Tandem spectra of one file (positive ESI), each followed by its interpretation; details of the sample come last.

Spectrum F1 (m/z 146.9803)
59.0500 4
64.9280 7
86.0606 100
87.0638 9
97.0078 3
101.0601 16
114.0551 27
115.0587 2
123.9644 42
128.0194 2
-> Reads as inorganic or metal-containing ion. This scan alone may not settle the call. Estimated probability 0.76. RT 1.8 min.

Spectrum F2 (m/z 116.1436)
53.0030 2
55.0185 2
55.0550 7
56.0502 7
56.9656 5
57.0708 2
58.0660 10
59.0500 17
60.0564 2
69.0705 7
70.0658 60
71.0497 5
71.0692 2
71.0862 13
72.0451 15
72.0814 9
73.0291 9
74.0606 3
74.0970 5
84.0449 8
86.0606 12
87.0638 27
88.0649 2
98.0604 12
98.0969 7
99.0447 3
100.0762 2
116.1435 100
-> Mass differences fit C2H7N to 71.0862. Tentative composition C7H18N+. This spectrum alone may not be enough to confirm it. RT 1.8 min.

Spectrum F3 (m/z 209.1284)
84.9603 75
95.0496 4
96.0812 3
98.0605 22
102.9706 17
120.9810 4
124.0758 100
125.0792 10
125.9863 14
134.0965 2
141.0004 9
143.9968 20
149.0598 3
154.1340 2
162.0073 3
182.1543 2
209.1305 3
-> Tentative composition C11H17N2O2+. This spectrum alone may not be enough to confirm it. Some main peaks are unassigned, so the spectrum may be mixed. RT 1.8 min.

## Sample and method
Species named by the depositors: Water
Preparation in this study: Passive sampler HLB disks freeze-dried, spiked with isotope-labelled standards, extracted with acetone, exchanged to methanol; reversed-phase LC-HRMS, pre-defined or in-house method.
Material: drinking water passive sampler extract
Method: in-house method, reversed-phase LC-HRMS
Keywords: Network
MassIVE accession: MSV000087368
